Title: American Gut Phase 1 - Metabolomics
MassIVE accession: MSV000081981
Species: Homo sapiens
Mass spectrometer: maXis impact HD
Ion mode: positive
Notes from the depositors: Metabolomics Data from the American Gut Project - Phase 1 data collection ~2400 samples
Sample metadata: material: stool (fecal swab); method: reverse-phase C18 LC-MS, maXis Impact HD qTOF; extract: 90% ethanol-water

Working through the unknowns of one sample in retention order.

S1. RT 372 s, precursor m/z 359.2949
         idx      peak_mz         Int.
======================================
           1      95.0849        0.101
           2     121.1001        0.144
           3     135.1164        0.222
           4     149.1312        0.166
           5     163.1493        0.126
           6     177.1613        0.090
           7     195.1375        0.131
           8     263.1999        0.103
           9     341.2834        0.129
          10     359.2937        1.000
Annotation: [M+H-H2O]+ of C24H40O3; a weak lead is Lithocholic acid, CC(CCC(=O)O)C1CCC2C3CCC4CC(O)CCC4(C)C3CCC12C or something close to it. Class: Steroids and steroid derivatives.
Fragment ions: 359.2937 C24H39O2+ precursor | 341.2834 C24H37O+ (loss of H2O) | 263.1999 C17H27O2+ (loss of C7H12) | 195.1375 C12H19O2+ | 149.1312 C11H17+ | 135.1164 C10H15+ | 121.1001 C9H13+ | 95.0849 C7H11+

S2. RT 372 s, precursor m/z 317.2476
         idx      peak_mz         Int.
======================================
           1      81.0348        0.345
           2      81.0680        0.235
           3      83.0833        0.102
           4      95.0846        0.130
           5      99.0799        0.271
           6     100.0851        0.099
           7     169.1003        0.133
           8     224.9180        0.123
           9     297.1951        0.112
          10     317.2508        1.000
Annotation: Low-mass fragments fit 95.0846 C7H11+. Formula: undetermined. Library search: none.

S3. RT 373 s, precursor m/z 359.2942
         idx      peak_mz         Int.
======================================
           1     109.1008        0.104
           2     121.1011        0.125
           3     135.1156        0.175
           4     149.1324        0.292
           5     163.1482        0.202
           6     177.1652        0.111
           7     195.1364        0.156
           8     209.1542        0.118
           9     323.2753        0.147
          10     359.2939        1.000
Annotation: [M+H-H2O]+ of C24H40O3; best candidate, uncertain: Lithocholic acid, CC(CCC(=O)O)C1CCC2C3CCC4CC(O)CCC4(C)C3CCC12C. Class: Steroids and steroid derivatives.
Chance of each structure for C24H40O3 [M+H-H2O]+: Lithocholic acid, CC(CCC(=O)O)C1CCC2C3CCC4CC(O)CCC4(C)C3CCC12C, p=0.52 | CC(CCC(=O)O)C1CCC2C3CCC4(O)CCCCC4(C)C3CCC12C, p=0.04 | CC(CCC(=O)O)C1CCC2C3CCC4CCCC(O)C4(C)C3CCC12C, p=0.04 | something else, p=0.40
Fragment ions: 359.2939 C24H39O2+ precursor | 163.1482 C12H19+ | 149.1324 C11H17+ | 135.1156 C10H15+ | 121.1011 C9H13+ | 109.1008 C8H13+

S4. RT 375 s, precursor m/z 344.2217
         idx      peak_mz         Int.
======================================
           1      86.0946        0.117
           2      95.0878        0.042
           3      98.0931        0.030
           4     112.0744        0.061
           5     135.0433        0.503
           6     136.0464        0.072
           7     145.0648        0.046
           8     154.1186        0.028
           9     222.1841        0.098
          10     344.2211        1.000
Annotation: [M+H]+ of C21H29NO3; a weak lead is Piperolein B, O=C(CCCCCCC=Cc1ccc2c(c1)OCO2)N1CCCCC1 or something close to it. A better scan would help confirm this.
Chance of each structure for C21H29NO3 [M+H]+: Piperolein B, O=C(CCCCCCC=Cc1ccc2c(c1)OCO2)N1CCCCC1, p=0.39 | O=C(CCCCCCCC=Cc1ccc2c(c1)OCO2)N1CCCC1, p=0.06 | something else, p=0.55
Fragment ions: 344.2211 C21H30NO3+ precursor | 222.1841 C14H24NO+ | 145.0648 C10H9O+ | 135.0433 C8H7O2+ | 112.0744 C6H10NO+

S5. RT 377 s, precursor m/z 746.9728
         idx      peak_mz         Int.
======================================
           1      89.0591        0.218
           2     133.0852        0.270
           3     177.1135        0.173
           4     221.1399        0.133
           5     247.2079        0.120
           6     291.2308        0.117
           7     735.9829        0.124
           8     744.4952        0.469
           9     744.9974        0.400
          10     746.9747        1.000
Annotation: Low-mass fragments fit 89.0591 C4H9O2+. Often a marker: 89.0591 (polyethylene glycol unit); isomers are possible. Formula: undetermined. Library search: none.

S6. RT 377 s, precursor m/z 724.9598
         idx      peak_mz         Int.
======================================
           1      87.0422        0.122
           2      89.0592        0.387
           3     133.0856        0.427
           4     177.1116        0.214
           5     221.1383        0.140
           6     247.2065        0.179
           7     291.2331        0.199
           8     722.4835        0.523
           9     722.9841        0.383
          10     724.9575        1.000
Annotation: Low-mass fragments fit 133.0856 C6H13O3+, 89.0592 C4H9O2+. Often a marker: 133.0856 (polyethylene glycol unit), 89.0592 (polyethylene glycol unit); isomers are possible. Formula: undetermined. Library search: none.

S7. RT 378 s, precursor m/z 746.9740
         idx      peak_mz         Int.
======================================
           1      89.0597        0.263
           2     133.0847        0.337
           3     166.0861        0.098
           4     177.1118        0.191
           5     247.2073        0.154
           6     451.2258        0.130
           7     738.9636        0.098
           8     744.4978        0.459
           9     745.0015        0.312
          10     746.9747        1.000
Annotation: Low-mass fragments fit 89.0597 C4H9O2+. Often a marker: 89.0597 (polyethylene glycol unit); isomers are possible. Formula: undetermined. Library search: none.

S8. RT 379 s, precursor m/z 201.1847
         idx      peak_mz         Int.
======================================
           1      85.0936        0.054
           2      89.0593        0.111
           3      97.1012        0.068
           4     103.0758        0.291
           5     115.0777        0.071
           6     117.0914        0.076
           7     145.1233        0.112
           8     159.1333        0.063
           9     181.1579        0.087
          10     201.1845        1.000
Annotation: C12H25O2+; most likely C12H24O2 as [M+H]+. No structure assigned.
Chance of each structure for C12H24O2 [M+H]+: Decyl acetate, CCCCCCCCCCOC(C)=O, p=0.30 | Methyl undecanoate, CCCCCCCCCCC(=O)OC, p=0.08 | Nonanal propyleneglycol acetal, CCCCCCCCC1OCC(C)O1, p=0.04 | something else, p=0.58
Fragment ions: 201.1845 C12H25O2+ precursor | 117.0914 C6H13O2+ (loss of C6H12) | 103.0758 C5H11O2+ (loss of C7H14) | 97.1012 C7H13+

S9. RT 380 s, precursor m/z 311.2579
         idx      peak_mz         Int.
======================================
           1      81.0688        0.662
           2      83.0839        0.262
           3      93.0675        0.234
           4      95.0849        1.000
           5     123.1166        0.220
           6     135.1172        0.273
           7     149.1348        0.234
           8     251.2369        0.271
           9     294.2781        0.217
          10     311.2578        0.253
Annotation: The ion is C19H35O3+. A better scan would help confirm this.
Fragment ions: 311.2578 C19H35O3+ precursor | 251.2369 C17H31O+ (loss of C2H4O2) | 135.1172 C10H15+ | 123.1166 C9H15+ | 95.0849 C7H11+ | 81.0688 C6H9+

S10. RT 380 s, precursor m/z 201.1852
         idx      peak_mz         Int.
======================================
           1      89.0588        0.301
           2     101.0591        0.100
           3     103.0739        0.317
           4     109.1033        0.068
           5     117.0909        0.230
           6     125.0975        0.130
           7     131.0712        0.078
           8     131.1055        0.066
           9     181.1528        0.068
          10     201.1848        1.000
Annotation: The ion is C12H25O2+. A better scan would help confirm this.

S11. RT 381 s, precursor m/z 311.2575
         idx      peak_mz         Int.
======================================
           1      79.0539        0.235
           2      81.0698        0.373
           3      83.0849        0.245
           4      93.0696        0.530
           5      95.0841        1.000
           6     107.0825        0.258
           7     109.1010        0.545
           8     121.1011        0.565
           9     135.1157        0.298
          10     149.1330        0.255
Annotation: The ion is C19H35O3+. A better scan would help confirm this.
Fragment ions: 149.1330 C11H17+ | 135.1157 C10H15+ | 121.1011 C9H13+ | 109.1010 C8H13+ | 93.0696 C7H9+ | 83.0849 C6H11+ | 81.0698 C6H9+ | 79.0539 C6H7+

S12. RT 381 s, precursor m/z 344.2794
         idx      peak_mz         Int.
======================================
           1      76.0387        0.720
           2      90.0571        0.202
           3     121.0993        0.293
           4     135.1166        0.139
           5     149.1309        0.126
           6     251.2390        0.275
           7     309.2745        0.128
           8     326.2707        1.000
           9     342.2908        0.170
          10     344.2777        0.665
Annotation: The ion is C19H38NO4+.

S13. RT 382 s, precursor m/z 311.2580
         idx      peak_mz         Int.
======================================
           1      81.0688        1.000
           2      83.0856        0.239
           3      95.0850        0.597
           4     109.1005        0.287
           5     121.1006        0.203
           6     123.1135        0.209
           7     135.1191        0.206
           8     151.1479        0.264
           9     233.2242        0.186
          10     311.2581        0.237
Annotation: The ion is C19H35O3+. A better scan would help confirm this.
Fragment ions: 311.2581 C19H35O3+ precursor | 151.1479 C11H19+ | 121.1006 C9H13+ | 109.1005 C8H13+ | 95.0850 C7H11+ | 83.0856 C6H11+ | 81.0688 C6H9+

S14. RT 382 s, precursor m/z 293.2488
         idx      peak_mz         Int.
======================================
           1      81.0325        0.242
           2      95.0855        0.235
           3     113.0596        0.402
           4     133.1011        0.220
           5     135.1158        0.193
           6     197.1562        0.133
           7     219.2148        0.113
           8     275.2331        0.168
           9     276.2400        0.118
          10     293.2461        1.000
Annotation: Low-mass fragments fit 133.1011 C10H13+, 113.0596 C6H9O2+, 95.0855 C7H11+. Formula: undetermined. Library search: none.

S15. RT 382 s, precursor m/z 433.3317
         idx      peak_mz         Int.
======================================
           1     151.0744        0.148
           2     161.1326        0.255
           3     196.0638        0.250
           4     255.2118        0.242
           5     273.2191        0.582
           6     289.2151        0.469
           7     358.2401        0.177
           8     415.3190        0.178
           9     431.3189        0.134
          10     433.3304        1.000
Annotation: The ion is C27H45O4+.

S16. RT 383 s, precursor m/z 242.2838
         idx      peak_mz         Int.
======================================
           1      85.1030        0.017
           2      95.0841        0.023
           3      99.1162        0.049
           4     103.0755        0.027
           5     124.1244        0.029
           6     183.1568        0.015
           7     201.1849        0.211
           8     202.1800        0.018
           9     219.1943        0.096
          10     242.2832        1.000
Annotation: The ion is C16H36N+. A better scan would help confirm this.

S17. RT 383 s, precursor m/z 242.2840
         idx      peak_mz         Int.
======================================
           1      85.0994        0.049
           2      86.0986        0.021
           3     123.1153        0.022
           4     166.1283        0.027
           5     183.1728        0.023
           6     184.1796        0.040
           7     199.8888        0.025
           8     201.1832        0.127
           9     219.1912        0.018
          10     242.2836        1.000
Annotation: Ion formula probably C16H36N+.

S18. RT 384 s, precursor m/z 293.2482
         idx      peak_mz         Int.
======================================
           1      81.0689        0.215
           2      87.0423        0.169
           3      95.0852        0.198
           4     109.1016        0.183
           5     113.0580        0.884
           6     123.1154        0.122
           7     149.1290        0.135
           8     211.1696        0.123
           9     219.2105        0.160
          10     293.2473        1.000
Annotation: Ion formula probably C19H33O2+. A better scan would help confirm this.

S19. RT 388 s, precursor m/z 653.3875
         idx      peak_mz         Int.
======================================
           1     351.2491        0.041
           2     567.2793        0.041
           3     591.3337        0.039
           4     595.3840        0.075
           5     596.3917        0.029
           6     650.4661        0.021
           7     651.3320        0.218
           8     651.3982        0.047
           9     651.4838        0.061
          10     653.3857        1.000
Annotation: Ion formula probably C33H58NaO11+. This ion alone may not settle the call.

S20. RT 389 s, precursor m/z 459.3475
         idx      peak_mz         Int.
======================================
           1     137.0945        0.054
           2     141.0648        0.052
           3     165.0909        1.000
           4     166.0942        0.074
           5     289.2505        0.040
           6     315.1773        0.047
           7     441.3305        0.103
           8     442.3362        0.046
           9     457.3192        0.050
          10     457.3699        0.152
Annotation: C29H47O4+; most likely C29H46O4 as [M+H]+. No structure assigned.
Fragment ions: 165.0909 C10H13O2+

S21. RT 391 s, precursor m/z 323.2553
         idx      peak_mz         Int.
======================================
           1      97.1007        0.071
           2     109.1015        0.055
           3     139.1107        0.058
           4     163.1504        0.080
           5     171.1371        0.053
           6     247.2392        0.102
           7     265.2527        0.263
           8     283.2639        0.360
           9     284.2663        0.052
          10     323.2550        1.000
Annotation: Ion formula probably C18H36NaO3+.
Fragment ions: 323.2550 C18H36NaO3+ precursor | 265.2527 C18H33O+ (loss of H3NaO2) | 171.1371 C10H19O2+ | 139.1107 C9H15O+ | 109.1015 C8H13+ | 97.1007 C7H13+

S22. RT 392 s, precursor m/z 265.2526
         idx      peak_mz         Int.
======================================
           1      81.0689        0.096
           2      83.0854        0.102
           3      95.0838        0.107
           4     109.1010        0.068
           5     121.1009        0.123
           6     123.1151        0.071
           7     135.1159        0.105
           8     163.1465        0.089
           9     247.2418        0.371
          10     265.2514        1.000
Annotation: The ion is C18H33O+. Class: Fatty Acyls.
Fragment ions: 265.2514 C18H33O+ precursor | 247.2418 C18H31+ (loss of H2O) | 135.1159 C10H15+ | 121.1009 C9H13+ | 109.1010 C8H13+ | 83.0854 C6H11+ | 81.0689 C6H9+

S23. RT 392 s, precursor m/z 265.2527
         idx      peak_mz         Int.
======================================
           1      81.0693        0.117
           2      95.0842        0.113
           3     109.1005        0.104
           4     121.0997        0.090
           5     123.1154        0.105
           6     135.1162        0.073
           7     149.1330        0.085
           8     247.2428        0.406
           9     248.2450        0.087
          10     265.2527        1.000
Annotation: The ion is C18H33O+.

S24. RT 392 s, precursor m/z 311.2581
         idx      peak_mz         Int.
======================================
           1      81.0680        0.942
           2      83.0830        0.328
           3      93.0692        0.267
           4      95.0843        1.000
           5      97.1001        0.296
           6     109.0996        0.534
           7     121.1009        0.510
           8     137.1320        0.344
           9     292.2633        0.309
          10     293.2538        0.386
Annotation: The ion is C19H35O3+. A better scan would help confirm this. Some main peaks are unassigned, so the spectrum may be mixed.

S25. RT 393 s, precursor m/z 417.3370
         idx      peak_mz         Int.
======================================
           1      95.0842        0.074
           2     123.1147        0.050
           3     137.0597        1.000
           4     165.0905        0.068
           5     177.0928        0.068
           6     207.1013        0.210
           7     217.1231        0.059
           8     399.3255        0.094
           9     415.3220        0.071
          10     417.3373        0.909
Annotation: Ion formula probably C27H45O3+.
Fragment ions: 417.3373 C27H45O3+ precursor | 399.3255 C27H43O2+ (loss of H2O) | 207.1013 C12H15O3+ | 165.0905 C10H13O2+ | 137.0597 C8H9O2+

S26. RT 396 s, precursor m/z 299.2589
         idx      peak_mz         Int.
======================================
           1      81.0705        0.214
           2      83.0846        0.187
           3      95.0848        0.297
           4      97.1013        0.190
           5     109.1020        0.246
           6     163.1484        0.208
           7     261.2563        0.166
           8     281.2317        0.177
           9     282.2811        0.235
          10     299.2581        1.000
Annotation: The ion is C18H35O3+. A better scan would help confirm this.

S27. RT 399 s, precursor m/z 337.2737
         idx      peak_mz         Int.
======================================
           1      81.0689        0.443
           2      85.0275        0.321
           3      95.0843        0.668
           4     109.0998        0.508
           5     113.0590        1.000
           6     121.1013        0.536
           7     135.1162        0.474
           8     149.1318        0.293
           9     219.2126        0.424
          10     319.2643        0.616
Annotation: The ion is C21H37O3+.

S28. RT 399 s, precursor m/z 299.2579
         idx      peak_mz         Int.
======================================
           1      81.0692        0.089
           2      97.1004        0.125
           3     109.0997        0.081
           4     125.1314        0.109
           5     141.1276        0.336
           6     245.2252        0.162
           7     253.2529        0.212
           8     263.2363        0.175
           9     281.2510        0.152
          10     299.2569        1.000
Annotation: C18H35O3+; most likely C18H34O3 as [M+H]+. No structure assigned.
Chance of each structure for C18H34O3 [M+H]+: 10-Oxooctadecanoic acid, CCCCCCCCC(=O)CCCCCCCCC(=O)O, p=0.26 | FA 18:1+1O, CCCCCCCCC1OC1CCCCCCCC(=O)O, p=0.05 | something else, p=0.69
Fragment ions: 299.2569 C18H35O3+ precursor | 263.2363 C18H31O+ (loss of 2 H2O) | 253.2529 C17H33O+ (loss of CH2O2) | 245.2252 C18H29+ (loss of 3 H2O) | 141.1276 C9H17O+ | 125.1314 C9H17+ | 97.1004 C7H13+ | 81.0692 C6H9+

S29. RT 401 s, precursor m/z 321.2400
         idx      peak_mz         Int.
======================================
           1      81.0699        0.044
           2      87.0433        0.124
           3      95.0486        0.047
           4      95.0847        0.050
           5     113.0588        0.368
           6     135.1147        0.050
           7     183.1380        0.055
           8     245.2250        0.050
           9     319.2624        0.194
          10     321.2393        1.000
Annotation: Ion formula probably C18H34NaO3+.
Chance of each structure for C18H34O3 [M+Na]+: FA 18:1+1O, CCCCCCCCC1OC1CCCCCCCC(=O)O, p=0.06 | something else, p=0.94
Fragment ions: 321.2393 C18H34NaO3+ precursor | 245.2250 C18H29+ (loss of H5NaO3) | 183.1380 C11H19O2+ | 113.0588 C6H9O2+ | 95.0847 C7H11+ | 95.0486 C6H7O+ | 87.0433 C4H7O2+ | 81.0699 C6H9+

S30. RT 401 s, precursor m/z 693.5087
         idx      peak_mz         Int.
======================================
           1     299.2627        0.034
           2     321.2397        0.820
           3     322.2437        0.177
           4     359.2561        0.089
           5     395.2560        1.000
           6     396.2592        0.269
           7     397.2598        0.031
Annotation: Ion formula probably C42H70NaO6+.
Fragment ions: 321.2397 C18H34NaO3+

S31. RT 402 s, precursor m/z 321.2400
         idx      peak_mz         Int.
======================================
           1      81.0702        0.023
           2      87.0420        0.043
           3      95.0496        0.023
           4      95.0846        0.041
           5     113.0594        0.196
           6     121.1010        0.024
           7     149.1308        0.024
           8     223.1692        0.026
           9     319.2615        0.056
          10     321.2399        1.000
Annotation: Ion formula probably C18H34NaO3+.
Chance of each structure for C18H34O3 [M+Na]+: FA 18:1+1O, CCCCCCCCC1OC1CCCCCCCC(=O)O, p=0.06 | something else, p=0.94
Fragment ions: 321.2399 C18H34NaO3+ precursor | 223.1692 C14H23O2+ (loss of C4H11NaO) | 121.1010 C9H13+ | 113.0594 C6H9O2+ | 95.0846 C7H11+ | 95.0496 C6H7O+ | 81.0702 C6H9+

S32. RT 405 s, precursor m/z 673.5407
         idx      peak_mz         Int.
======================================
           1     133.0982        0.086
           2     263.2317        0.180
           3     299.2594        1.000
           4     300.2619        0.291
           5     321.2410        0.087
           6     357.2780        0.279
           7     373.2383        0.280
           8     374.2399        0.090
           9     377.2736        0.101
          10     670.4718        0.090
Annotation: Formula: undetermined. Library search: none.

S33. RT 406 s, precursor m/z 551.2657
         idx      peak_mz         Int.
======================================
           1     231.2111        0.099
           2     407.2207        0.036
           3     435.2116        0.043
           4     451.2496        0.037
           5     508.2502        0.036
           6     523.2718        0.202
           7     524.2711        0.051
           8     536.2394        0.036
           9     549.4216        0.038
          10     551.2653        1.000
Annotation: Neutral losses: CO to 523.2718. Formula: undetermined. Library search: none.

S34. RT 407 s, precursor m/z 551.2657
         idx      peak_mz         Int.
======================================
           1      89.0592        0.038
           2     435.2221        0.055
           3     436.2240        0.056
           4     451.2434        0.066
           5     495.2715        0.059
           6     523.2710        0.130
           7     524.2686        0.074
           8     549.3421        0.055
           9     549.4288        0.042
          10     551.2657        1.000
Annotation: Neutral losses: CO to 523.2710. Low-mass fragments fit 89.0592 C4H9O2+. Often a marker: 89.0592 (polyethylene glycol unit); isomers are possible. Formula: undetermined. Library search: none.
